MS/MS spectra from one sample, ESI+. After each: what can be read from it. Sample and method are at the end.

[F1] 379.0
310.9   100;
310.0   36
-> Reads as inorganic or metal-containing ion. A better scan would help confirm this. Retention 8.9 min. Collision energy 35.

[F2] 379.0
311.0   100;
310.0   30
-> Reads as inorganic or metal-containing ion. A better scan would help confirm this. Retention 9.5 min. Collision energy 35.

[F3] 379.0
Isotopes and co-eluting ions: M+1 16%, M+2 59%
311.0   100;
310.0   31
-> Reads as inorganic or metal-containing ion. A better scan would help confirm this. Retention 9.1 min. Collision energy 35.

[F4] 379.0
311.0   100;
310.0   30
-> Reads as inorganic or metal-containing ion. A better scan would help confirm this. Retention 9.6 min. Collision energy 35.

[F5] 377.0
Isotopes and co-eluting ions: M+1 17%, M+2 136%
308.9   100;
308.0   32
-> Reads as inorganic or metal-containing ion. A better scan would help confirm this. Retention 9.0 min. Collision energy 35.

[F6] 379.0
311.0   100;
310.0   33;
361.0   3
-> Reads as inorganic or metal-containing ion. A better scan would help confirm this. Retention 8.8 min. Collision energy 35.

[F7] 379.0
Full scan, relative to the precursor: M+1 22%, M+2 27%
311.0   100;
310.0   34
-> Reads as inorganic or metal-containing ion. A better scan would help confirm this. Retention 9.6 min. Collision energy 35.

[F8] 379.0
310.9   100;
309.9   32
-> Reads as inorganic or metal-containing ion. A better scan would help confirm this. Retention 9.2 min. Collision energy 35.

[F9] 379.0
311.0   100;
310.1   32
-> Reads as inorganic or metal-containing ion. A better scan would help confirm this. Retention 9.2 min. Collision energy 35.

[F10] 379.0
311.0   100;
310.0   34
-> Reads as inorganic or metal-containing ion. A better scan would help confirm this. Retention 9.7 min. Collision energy 35.

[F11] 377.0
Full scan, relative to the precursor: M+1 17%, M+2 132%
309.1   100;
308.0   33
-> Reads as inorganic or metal-containing ion. A better scan would help confirm this. Retention 9.7 min. Collision energy 35.

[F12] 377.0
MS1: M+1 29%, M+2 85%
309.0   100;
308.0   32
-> Reads as inorganic or metal-containing ion. A better scan would help confirm this. Retention 10.0 min. Collision energy 35.

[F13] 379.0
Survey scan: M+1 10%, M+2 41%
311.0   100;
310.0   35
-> Reads as inorganic or metal-containing ion. A better scan would help confirm this. Retention 9.3 min. Collision energy 35.

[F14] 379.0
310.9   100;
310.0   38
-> Reads as inorganic or metal-containing ion. A better scan would help confirm this. Retention 9.4 min. Collision energy 35.

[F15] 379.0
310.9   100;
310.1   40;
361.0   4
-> Reads as inorganic or metal-containing ion. A better scan would help confirm this. Retention 8.8 min. Collision energy 35.

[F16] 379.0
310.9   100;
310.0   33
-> Reads as inorganic or metal-containing ion. A better scan would help confirm this. Retention 9.4 min. Collision energy 35.

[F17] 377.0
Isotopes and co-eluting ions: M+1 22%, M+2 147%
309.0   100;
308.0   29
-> Reads as inorganic or metal-containing ion. A better scan would help confirm this. Retention 9.8 min. Collision energy 35.

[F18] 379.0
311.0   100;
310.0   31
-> Reads as inorganic or metal-containing ion. A better scan would help confirm this. Retention 9.2 min. Collision energy 35.

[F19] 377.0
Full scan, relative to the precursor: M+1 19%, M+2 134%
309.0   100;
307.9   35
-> Reads as inorganic or metal-containing ion. A better scan would help confirm this. Retention 9.1 min. Collision energy 35.

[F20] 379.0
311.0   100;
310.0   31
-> Reads as inorganic or metal-containing ion. A better scan would help confirm this. Retention 9.6 min. Collision energy 35.

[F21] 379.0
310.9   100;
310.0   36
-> Reads as inorganic or metal-containing ion. A better scan would help confirm this. Retention 9.7 min. Collision energy 35.

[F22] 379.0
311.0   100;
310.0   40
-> Reads as inorganic or metal-containing ion. A better scan would help confirm this. Retention 9.4 min. Collision energy 35.

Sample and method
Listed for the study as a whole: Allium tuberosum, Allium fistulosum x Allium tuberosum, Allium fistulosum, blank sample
Acquired on: LTQ-FT (Thermo Fisher Scientific)
This injection: cultivar: Nakamidori; organism: Allium fistulosum x Allium tuberosum; tissue: leaf
Data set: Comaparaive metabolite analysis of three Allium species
